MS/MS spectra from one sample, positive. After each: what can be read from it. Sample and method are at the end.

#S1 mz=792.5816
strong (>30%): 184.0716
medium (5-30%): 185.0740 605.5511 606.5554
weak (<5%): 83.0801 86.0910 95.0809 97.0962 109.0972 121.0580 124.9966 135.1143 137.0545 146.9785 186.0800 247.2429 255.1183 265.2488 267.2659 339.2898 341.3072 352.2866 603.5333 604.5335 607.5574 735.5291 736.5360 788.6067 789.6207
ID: Best ion formula, uncertain: C42H83NO10P+. This scan alone may not settle the call. tR 634 s.

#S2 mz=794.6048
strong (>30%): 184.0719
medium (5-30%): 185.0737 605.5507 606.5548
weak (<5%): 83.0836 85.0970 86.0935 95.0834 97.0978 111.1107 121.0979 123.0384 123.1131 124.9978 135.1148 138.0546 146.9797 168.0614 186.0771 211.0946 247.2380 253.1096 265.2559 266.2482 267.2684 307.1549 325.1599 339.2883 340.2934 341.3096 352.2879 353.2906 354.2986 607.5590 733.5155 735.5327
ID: Ion formula C46H85NO7P+; adduct and structure open. This scan alone may not settle the call. tR 639 s.

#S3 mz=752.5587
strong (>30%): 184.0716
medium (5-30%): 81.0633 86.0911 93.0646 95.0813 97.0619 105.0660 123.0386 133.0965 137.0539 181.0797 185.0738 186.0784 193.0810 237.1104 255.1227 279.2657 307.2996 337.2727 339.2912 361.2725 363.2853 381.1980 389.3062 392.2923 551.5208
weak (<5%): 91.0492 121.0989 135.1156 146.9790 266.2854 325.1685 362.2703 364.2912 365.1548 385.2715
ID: Ion formula C43H79NO7P+; adduct and structure open. This scan alone may not settle the call. tR 641 s.

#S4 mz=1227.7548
strong (>30%): 366.1403 [C14H24NO10+]
medium (5-30%): 138.0523 168.0636 186.0735 204.0854 264.2701 [C18H34N+] 367.1429 520.5089 521.5137 682.5638
weak (<5%): 139.0558 169.0664 184.0725 205.0894 265.2705 282.2778 368.1431 490.4943 502.4975 504.5131 528.1918 683.5614 844.6091 845.6227 1209.7394 1210.7588
ID: Tentatively CCCCCCCCCCCCCC=CC(O)C(COC1OC(CO)C(OC2OC(CO)C(OC3OC(CO)C(O)C(O)C3NC(C)=O)C(OC3OC(CO)C(O)C(O)C3O)C2O)C(O)C1O)NC(=O)CCCCCCCCCCCCCCC or a related isomer (C60H110N2O23, [M+H]+). tR 655 s.

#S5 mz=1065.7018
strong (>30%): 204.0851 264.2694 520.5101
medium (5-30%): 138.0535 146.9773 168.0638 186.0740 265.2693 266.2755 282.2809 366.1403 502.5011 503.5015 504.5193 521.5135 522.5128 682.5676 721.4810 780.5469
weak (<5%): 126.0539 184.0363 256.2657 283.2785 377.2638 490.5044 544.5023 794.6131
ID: Best ion formula, uncertain: C54H101N2O18+. This ion alone may not settle the call. tR 667 s.

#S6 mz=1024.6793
strong (>30%): 264.2695 [C18H34N+] 520.5112
medium (5-30%): 252.2679 [C17H34N+] 265.2716 282.2798 [C18H36NO+] 502.4988 [C34H64NO+] 503.4995 521.5170
weak (<5%): 83.0799 146.9798 193.0857 255.1217 269.1396 283.2832 501.2639 522.5178 664.4562 768.5802 [C40H82NO12+] 782.5703
ID: Tentatively iGb3Cer d18:1/16:0, CCCCCCCCCCCCCC=CC(O)C(COC1OC(CO)C(OC2OC(CO)C(O)C(OC3OC(CO)C(O)C(O)C3O)C2O)C(O)C1O)NC(=O)CCCCCCCCCCCCCCC or a related isomer (C52H97NO18, [M+H]+). Class: Sphingolipids. tR 670 s.
Candidates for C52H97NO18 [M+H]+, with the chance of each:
0.20 CCCCCCCCCCCCCC=CC(O)C(COC1OC(CO)C(OC2OC(CO)C(OC3OC(CO)C(O)C(O)C3O)C(O)C2O)C(O)C1O)NC(=O)CCCCCCCCCCCCCCC
0.10 iGb3Cer d18:1/16:0, CCCCCCCCCCCCCC=CC(O)C(COC1OC(CO)C(OC2OC(CO)C(O)C(OC3OC(CO)C(O)C(O)C3O)C2O)C(O)C1O)NC(=O)CCCCCCCCCCCCCCC
0.06 CCCCCCCCCCCCCC=CC(O)C(COC1OC(COC2OC(COC3OC(CO)C(O)C(O)C3O)C(O)C(O)C2O)C(O)C(O)C1O)NC(=O)CCCCCCCCCCCCCCC
0.64 none of these

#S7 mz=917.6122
strong (>30%): 259.1708 [C17H23O2+] 415.1762 [C23H27O7+] 471.2382 [C27H35O7+] 527.3000 [C31H43O7+]
medium (5-30%): 123.0403 137.0534 149.0602 [C9H9O2+] 163.1093 179.0668 184.0715 219.1715 251.1279 [C14H19O4+] 260.1735 267.1240 [C14H19O5+] 416.1817 472.2425 528.3057 529.3083 563.2276 [C32H35O9+] 564.2363 581.2433 583.3655 [C35H51O7+] 619.2943 620.3042 675.3525 [C40H51O9+] 676.3536 731.4174 [C44H59O9+ (C12H26O lost)] 732.3993 790.0006
weak (<5%): 221.1152 253.1022 [C20H13+] 295.1509 417.1815 441.2124 [C22H33O9+] 443.2260 [C22H35O9+] 473.2448
ID: Best ion formula, uncertain: C56H85O10+. tR 697 s.
Candidates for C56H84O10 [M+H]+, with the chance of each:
0.39 CC(C)(C)c1cc(CCC(=O)OCC(CO)(COC(=O)CCc2cc(C(C)(C)C)c(O)c(C(C)(C)C)c2)COC(=O)CCc2cc(C(C)(C)C)c(O)c(C(C)(C)C)c2)cc(C(C)(C)C)c1O
0.61 none of these

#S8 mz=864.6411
strong (>30%): 284.2946 [C18H38NO+] 522.5274 [C34H68NO2+] 540.5375 [C34H70NO3+]
medium (5-30%): 109.0984 123.0390 137.0544 184.0724 [C9H12O4+•] 195.0976 209.0763 256.2635 [C16H34NO+] 266.2831 [C18H36N+] 285.3033 302.3044 [C18H40NO2+] 367.1766 [C19H27O7+] 369.1955 504.5195 523.5298 524.5337 541.5380
weak (<5%): 139.0722 165.0485 207.0967 211.0950 223.0679 237.1079 253.1014 255.1216 295.1495 297.1324 325.1642 353.1217 353.1902 399.1956 425.2138 517.4657 559.4591
ID: A weak lead: Hex2Cer 34:0;O2, C46H89NO13, [M+H]+. tR 701 s.

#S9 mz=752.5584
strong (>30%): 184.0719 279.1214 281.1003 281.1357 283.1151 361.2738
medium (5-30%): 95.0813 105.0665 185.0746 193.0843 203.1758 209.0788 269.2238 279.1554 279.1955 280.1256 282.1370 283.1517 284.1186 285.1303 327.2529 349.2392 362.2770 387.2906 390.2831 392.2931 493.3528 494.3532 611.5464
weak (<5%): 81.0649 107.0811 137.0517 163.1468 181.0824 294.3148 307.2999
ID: Best ion formula, uncertain: C43H79NO7P+. tR 705 s.

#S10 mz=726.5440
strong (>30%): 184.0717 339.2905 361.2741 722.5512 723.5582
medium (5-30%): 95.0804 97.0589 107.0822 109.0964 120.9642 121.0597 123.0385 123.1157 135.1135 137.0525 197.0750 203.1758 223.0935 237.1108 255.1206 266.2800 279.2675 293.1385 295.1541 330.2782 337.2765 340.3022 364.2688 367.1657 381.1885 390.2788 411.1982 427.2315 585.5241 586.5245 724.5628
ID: Ion formula C41H77NO7P+; adduct and structure open. This scan alone may not settle the call. tR 712 s.

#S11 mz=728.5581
strong (>30%): 123.0387 184.0725 [C5H15NO4P+] 337.2723 [C21H37O3+] 339.2914
medium (5-30%): 81.0647 85.0973 97.0966 109.1007 [C8H13+] 121.0978 133.0985 137.0571 153.0502 193.0809 195.0965 197.0786 209.0788 221.1103 235.1270 237.1062 253.1056 255.1205 292.3016 [C20H38N+] 293.1358 295.1563 325.1572 330.2821 338.2734 340.2923 341.1567 361.2775 369.1909 385.1894 390.2762 [C20H41NO4P+] 397.1833 585.5291 686.4542
ID: Best ion formula, uncertain: C41H79NO7P+. tR 715 s.

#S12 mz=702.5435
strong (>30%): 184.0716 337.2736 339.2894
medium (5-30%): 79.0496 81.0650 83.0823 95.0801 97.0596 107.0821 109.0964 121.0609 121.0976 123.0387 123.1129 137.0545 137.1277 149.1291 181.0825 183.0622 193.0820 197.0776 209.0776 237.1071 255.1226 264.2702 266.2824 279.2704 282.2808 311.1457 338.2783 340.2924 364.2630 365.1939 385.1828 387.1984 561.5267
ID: Ion formula C39H77NO7P+; adduct and structure open. tR 717 s.

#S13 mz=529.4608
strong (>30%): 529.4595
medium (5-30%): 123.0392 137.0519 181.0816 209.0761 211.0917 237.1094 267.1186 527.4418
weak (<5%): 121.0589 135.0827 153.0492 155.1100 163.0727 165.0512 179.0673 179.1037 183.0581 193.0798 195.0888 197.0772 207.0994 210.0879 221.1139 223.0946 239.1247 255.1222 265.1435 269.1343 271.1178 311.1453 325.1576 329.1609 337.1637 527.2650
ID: Best ion formula, uncertain: C33H62NaO3+. This ion alone may not settle the call. tR 720 s.

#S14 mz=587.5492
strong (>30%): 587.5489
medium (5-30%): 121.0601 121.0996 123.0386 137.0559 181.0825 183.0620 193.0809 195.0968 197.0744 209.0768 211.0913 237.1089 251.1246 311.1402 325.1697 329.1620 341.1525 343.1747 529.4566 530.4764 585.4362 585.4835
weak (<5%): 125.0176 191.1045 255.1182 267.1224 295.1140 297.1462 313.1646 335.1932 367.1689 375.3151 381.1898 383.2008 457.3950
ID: Best ion formula, uncertain: C36H72N2NaO2+. This ion alone may not settle the call. tR 721 s.

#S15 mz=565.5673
strong (>30%): 282.2803 [C18H36NO+] 310.3119 [C20H40NO+]
medium (5-30%): 95.0829 121.0624 123.0380 123.1131 163.0695 163.1094 179.0645 181.0830 193.0856 194.0877 205.0838 207.1329 209.0793 235.1337 263.1212 265.1060 277.1490 279.1202 281.2950 [C18H37N2+] 283.2823 291.1538 295.1145 299.3063 [C18H39N2O+] 300.3145 307.1531 309.1313 309.3321 311.3134 321.2013 323.1486 325.1600 327.3347 563.2840 563.4233
ID: Best ion formula, uncertain: C36H73N2O2+. tR 721 s.
Candidates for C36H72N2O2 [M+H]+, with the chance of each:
0.23 N-[2-(hexadecanoylamino)ethyl]octadecanamide, CCCCCCCCCCCCCCCCCC(=O)NCCNC(=O)CCCCCCCCCCCCCCC
0.10 N-[4-(hexadecanoylamino)butyl]hexadecanamide, CCCCCCCCCCCCCCCC(=O)NCCCCNC(=O)CCCCCCCCCCCCCCC
0.67 none of these

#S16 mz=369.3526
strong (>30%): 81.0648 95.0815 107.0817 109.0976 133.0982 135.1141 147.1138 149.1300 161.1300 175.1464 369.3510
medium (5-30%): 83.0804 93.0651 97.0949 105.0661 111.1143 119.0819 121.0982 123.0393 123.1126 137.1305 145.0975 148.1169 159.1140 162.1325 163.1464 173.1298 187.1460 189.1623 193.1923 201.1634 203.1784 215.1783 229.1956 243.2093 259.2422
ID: Ion formula C27H45+; adduct and structure open. Much of the strong signal is not assigned to this ion. tR 751 s.

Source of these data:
Organism: Homo sapiens
Acquired on: maXis
Sample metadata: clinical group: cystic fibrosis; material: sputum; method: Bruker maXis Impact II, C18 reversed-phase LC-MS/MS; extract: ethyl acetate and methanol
Data set: Longitudinal CF Sputum Samples
